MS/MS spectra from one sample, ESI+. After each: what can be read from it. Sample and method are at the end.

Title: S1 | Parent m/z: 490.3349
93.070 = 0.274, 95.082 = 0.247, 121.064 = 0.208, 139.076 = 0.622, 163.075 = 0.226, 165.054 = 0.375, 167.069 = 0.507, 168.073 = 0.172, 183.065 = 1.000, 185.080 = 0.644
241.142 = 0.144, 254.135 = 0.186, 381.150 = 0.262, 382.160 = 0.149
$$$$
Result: Fragments with one fitting formula: 93.070 C7H9+. No formula scored well. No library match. Retention 504 s.

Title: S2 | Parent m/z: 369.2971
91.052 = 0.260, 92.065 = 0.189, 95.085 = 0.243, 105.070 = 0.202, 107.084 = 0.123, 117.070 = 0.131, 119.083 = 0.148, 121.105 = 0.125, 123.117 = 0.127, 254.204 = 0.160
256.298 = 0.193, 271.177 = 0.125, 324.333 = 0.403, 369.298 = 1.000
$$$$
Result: Fragments with one fitting formula: 123.117 C9H15+, 117.070 C9H9+, 105.070 C8H9+. No formula scored well. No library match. Retention 516 s.

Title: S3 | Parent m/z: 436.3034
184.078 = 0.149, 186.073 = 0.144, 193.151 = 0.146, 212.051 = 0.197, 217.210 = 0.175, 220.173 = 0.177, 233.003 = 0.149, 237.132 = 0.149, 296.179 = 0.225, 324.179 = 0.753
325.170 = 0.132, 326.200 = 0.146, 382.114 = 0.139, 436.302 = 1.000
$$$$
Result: Best ion formula, uncertain: C23H43NNaO5+. Retention 516 s.

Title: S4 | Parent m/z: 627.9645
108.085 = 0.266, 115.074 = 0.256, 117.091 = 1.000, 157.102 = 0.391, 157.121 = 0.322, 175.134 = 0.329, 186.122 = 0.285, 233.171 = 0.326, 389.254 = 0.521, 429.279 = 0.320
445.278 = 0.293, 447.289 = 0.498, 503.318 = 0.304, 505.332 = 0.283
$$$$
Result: Fragments with one fitting formula: 157.102 C12H13+. No formula scored well. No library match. Retention 520 s.

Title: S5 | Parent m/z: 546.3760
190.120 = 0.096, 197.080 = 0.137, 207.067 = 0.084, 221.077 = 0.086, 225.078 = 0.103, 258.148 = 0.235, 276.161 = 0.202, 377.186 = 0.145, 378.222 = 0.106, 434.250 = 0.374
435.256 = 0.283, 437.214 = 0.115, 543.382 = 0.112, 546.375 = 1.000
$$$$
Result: Ranked ion formulas (unconfirmed): C27H52N3O8+, score 0.10. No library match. Retention 534 s.

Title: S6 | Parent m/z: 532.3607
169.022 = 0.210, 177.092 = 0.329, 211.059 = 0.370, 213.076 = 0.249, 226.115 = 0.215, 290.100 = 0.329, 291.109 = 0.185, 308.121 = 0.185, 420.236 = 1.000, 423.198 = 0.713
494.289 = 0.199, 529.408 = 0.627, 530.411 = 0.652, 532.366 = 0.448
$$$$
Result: No formula scored well. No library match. Retention 539 s.

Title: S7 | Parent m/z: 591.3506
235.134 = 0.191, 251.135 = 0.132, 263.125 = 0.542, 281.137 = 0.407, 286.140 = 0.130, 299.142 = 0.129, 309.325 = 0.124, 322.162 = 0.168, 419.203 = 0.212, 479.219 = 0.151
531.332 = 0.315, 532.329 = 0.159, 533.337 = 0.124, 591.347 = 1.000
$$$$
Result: Neutral losses: C2H4O2 to 531.332. No formula scored well. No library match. Retention 540 s.

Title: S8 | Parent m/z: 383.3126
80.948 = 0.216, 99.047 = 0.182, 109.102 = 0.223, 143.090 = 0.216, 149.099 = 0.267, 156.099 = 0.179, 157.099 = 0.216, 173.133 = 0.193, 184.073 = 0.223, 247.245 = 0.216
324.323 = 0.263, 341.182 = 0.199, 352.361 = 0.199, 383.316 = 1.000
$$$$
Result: Fragments with one fitting formula: 173.133 C13H17+, 109.102 C8H13+. No formula scored well. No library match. Retention 540 s.

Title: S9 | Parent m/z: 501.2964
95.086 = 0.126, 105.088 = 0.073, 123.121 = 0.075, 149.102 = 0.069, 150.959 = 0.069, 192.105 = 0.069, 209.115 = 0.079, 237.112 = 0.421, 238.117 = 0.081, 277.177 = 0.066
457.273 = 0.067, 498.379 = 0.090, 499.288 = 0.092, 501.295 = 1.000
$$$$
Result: Fragments with one fitting formula: 95.086 C7H11+. No formula scored well. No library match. Retention 543 s.

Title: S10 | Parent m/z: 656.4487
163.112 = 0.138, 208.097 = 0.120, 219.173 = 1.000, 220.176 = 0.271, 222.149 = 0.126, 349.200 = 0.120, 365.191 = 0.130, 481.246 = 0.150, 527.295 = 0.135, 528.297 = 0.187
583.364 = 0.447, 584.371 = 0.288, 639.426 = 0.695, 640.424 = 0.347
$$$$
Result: No formula scored well. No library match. Retention 548 s.

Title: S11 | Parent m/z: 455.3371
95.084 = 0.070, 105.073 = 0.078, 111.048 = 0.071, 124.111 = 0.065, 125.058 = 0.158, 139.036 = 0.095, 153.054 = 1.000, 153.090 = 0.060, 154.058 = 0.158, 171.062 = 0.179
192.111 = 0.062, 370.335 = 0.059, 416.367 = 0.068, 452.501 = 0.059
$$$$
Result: Tentatively CN(C)CCNC(=O)C(C)(C)NC(=O)c1cc2c(n(CC3CCCCC3)c1=O)CCCCCC2 or a related isomer (C27H44N4O3, [M+H-H2O]+). Retention 579 s.
Peak assignments: m/z 95.084 C7H11+; m/z 124.111 C8H14N+; m/z 153.090 C9H13O2+
Structure candidates for C27H44N4O3 [M+H-H2O]+, most likely first: 0.43 CN(C)CCNC(=O)C(C)(C)NC(=O)c1cc2c(n(CC3CCCCC3)c1=O)CCCCCC2; 0.57 not listed

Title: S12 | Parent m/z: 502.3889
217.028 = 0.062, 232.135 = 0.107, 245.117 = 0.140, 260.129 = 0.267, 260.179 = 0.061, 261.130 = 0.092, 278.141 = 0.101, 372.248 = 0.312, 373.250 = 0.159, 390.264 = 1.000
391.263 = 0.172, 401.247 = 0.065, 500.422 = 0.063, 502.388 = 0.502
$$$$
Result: Best ion formula, uncertain: C31H52NO4+. Class: Quinolines and derivatives. Retention 626 s.
Peak assignments: m/z 245.117 C15H17O3+; m/z 260.129 C15H18NO3+; m/z 278.141 C15H20NO4+; m/z 390.264 C23H36NO4+; m/z 502.388 C31H52NO4+ (precursor)

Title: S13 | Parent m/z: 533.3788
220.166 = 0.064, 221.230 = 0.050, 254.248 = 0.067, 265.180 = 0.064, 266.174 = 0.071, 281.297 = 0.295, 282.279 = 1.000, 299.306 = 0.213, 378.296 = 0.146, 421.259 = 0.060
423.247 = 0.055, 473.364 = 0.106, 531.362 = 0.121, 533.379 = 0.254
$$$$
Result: Ranked ion formulas (unconfirmed): C27H53N2O8+, score 0.12. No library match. Retention 633 s.

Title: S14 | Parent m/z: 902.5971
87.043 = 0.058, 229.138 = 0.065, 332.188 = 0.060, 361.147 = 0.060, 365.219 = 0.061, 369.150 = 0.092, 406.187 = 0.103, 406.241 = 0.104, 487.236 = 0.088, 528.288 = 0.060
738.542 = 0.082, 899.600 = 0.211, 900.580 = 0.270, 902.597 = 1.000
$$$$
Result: Fragments with one fitting formula: 87.043 C4H7O2+. No formula scored well. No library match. Retention 637 s.

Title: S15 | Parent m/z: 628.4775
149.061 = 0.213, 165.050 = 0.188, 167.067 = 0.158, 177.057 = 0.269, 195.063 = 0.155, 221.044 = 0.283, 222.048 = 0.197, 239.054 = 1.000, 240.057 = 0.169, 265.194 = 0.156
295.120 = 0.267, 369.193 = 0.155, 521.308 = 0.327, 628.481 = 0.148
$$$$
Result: Best ion formula, uncertain: C35H66NO8+. This scan alone may not settle the call. Retention 646 s.

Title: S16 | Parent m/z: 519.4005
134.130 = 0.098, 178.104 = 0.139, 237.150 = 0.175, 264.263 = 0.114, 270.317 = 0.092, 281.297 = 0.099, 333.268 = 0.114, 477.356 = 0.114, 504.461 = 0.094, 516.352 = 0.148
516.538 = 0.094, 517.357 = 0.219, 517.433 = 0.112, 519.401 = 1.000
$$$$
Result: Neutral losses: C3H6 to 477.356. Fragments with one fitting formula: 134.130 C5H16N3O+. No formula scored well. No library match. Retention 660 s.

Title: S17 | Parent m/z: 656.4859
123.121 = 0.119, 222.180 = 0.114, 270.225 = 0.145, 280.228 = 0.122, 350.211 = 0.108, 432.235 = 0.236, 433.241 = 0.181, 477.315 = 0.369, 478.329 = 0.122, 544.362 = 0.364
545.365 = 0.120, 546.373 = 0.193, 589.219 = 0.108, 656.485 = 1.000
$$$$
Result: No formula scored well. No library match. Retention 674 s.

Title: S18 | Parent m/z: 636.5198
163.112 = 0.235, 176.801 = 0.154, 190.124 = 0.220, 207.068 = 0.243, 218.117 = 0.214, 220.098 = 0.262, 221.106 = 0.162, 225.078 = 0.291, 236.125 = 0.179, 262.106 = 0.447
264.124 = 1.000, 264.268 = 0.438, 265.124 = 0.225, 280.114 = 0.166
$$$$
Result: Best ion formula, uncertain: C38H70NO6+. Retention 681 s.
Peak assignments: m/z 163.112 C11H15O+; m/z 190.124 C12H16NO+; m/z 218.117 C13H16NO2+; m/z 220.098 C12H14NO3+; m/z 262.106 C14H16NO4+; m/z 264.124 C14H18NO4+; m/z 264.268 C18H34N+; m/z 265.124 C18H17O2+

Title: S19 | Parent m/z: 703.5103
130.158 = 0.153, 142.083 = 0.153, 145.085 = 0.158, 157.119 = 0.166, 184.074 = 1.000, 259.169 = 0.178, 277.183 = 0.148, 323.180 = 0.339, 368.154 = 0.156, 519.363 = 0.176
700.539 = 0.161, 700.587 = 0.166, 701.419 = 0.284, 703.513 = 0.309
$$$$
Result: Fragments with one fitting formula: 130.158 C8H20N+. No formula scored well. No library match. Retention 732 s.

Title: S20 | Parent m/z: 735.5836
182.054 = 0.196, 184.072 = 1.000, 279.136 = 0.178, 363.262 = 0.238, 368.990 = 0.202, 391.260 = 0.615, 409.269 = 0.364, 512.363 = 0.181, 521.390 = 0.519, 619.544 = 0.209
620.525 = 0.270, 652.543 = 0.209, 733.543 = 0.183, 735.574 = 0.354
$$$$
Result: No formula scored well. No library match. Retention 738 s.

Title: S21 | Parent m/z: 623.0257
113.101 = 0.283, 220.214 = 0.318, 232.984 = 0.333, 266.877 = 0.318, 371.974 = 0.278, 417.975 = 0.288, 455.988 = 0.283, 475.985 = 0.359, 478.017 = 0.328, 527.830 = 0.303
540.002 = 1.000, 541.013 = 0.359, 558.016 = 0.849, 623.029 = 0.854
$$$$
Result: Likely inorganic or metal-containing ion. This scan alone may not settle the call. Retention 800 s.

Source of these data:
Study organism: Homo sapiens
MS platform: maXis
Study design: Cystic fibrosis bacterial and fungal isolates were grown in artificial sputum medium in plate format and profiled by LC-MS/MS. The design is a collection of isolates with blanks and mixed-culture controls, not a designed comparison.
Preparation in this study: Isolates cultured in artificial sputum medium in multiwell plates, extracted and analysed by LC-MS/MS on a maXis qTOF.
Material: culture
Medium: artificial sputum medium
Study: CF Strains ASM Media
Keywords: Cystic Fibrosis, isolates, pathogen
